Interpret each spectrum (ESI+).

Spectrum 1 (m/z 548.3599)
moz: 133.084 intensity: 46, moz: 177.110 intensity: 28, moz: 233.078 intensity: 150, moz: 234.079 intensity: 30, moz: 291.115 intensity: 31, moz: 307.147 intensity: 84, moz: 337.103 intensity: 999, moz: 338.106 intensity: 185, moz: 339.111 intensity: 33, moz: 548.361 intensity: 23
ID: Best ion formula, uncertain: C24H54NO12+. A better scan would help confirm this. Some main peaks are unassigned, so the spectrum may be mixed. tR 194 s.

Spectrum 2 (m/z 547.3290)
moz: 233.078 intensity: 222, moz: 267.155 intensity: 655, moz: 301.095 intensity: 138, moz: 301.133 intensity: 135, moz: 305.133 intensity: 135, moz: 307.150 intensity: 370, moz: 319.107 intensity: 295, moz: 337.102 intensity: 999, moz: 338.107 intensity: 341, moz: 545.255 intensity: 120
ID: Best ion formula, uncertain: C24H51O13+. A better scan would help confirm this. Some main peaks are unassigned, so the spectrum may be mixed. tR 201 s.

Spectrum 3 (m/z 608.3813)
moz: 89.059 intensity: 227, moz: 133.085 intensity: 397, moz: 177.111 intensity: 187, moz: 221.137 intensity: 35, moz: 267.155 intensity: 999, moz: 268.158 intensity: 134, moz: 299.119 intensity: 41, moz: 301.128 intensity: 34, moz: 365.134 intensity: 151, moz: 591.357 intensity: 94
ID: Ion formula C26H58NO14+; adduct and structure open. Some main peaks are unassigned, so the spectrum may be mixed. tR 204 s.

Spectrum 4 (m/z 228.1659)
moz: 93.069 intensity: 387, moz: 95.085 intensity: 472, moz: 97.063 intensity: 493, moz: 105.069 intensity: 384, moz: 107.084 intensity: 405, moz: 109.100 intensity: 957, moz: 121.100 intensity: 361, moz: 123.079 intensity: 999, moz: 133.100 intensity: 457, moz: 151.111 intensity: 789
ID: Likely formula C13H22O3 ([M+H]+, ion C13H23O3+). The selected precursor is its M+1 isotope peak. tR 205 s.

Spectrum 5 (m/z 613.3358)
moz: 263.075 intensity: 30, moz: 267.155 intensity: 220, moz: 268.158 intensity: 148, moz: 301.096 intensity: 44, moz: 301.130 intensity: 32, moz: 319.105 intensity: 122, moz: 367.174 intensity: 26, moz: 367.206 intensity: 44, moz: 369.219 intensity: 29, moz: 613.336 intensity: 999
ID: Likely HO-PEG13-OH, OCCOCCOCCOCCOCCOCCOCCOCCOCCOCCOCCOCCOCCO (C26H54O14, [M+Na]+). This ion alone may not settle the call. tR 205 s.
Peak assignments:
  613.336 C26H54NaO14+ (precursor)
  319.105 C13H19O9+
  301.130 C14H21O7+

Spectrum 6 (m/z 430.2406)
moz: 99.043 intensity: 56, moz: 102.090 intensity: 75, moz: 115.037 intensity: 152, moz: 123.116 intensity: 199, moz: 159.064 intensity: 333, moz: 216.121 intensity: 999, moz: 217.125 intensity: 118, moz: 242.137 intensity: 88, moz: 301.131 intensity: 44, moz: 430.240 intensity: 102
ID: Likely COC(=O)CCC(=O)OCCN1C(C)(C)CC(OC(=O)CCC(=O)OC)CC1(C)C (C21H35NO8, [M+H]+). Class: Carboxylic acids and derivatives. tR 206 s.
Structure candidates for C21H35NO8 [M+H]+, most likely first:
  COC(=O)CCC(=O)OCCN1C(C)(C)CC(OC(=O)CCC(=O)OC)CC1(C)C, p=0.78
  other, p=0.22
Peak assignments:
  430.240 C21H36NO8+ (precursor)
  301.131 C14H21O7+
  242.137 C12H20NO4+
  216.121 C10H18NO4+
  159.064 C7H11O4+ from *CCOC(=O)CCC(=O)OC
  123.116 C9H15+
  115.037 C5H7O3+ from *C(=O)CCC(=O)OC
  102.090 C5H12NO+
  99.043 C5H7O2+

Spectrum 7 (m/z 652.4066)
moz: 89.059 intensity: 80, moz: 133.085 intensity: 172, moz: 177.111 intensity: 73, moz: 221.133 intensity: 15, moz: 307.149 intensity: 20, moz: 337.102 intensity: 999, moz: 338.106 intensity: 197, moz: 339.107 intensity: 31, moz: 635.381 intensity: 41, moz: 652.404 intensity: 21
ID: Best ion formula, uncertain: C28H62NO15+. tR 208 s.

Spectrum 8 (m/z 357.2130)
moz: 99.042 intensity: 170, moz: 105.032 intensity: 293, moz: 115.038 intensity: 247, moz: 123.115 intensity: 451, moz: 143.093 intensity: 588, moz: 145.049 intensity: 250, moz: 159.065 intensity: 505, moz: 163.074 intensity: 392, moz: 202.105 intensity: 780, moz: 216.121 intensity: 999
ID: Best ion formula, uncertain: C16H29N4O5+. This spectrum alone may not be enough to confirm it. tR 210 s.
Peak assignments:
  216.121 C10H18NO4+
  163.074 C10H11O2+
  143.093 C5H11N4O+
  123.115 C9H15+
  115.038 C5H7O3+

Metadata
Organism or sample type: Homo sapiens
Acquired on: maXis
Preparation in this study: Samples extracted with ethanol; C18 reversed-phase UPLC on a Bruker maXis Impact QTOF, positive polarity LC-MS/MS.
Material: oral cavity swab
Clinical group: healthy late preterm infant
Method: C18 RP-UPLC maXis Impact positive mode
Keywords: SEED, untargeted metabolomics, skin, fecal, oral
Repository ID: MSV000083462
